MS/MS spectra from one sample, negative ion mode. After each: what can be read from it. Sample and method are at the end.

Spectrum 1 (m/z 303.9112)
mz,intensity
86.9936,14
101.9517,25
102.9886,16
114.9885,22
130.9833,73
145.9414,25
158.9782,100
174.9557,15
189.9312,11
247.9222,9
Likely inorganic or metal-containing ion.

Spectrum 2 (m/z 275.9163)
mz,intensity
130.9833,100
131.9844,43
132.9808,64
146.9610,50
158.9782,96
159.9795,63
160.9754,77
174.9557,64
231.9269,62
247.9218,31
Likely inorganic or metal-containing ion.

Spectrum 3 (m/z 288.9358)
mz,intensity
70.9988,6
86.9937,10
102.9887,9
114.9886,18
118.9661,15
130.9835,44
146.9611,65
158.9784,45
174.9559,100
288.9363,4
Likely inorganic or metal-containing ion.

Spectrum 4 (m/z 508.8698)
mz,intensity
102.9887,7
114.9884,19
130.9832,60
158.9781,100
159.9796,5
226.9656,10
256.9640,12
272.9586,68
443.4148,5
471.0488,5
Likely inorganic or metal-containing ion.

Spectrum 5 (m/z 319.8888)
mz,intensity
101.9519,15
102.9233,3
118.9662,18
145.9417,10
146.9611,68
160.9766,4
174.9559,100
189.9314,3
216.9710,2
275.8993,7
Likely inorganic or metal-containing ion.

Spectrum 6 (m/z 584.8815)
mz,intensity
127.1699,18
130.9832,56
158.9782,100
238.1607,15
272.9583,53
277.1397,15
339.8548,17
Likely inorganic or metal-containing ion.

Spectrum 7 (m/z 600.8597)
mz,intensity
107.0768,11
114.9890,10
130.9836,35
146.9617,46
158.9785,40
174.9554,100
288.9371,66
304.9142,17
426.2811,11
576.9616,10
Likely inorganic or metal-containing ion.

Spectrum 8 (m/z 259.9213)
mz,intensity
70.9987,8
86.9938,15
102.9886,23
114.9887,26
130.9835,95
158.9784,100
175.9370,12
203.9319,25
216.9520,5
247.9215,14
Likely inorganic or metal-containing ion.

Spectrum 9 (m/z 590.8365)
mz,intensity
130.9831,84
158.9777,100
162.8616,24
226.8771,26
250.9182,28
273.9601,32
Likely inorganic or metal-containing ion.

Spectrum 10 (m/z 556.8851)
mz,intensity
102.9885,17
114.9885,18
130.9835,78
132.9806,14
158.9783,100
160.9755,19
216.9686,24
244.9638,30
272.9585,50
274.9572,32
Likely inorganic or metal-containing ion.

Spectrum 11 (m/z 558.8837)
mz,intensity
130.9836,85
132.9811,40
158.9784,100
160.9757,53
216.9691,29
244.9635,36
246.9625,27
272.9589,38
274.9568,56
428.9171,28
Likely inorganic or metal-containing ion.

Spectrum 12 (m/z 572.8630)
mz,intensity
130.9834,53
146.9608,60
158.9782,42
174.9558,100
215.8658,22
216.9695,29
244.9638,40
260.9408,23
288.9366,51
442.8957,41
Likely inorganic or metal-containing ion.

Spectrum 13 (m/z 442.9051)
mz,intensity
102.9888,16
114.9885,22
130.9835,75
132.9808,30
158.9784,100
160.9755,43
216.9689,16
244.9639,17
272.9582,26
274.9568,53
Likely inorganic or metal-containing ion.

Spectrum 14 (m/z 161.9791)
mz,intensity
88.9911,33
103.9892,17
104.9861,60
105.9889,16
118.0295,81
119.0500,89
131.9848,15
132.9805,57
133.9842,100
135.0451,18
Likely inorganic or metal-containing ion.

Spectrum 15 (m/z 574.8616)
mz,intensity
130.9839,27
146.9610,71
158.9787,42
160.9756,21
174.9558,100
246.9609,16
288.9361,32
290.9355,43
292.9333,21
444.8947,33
Likely inorganic or metal-containing ion.
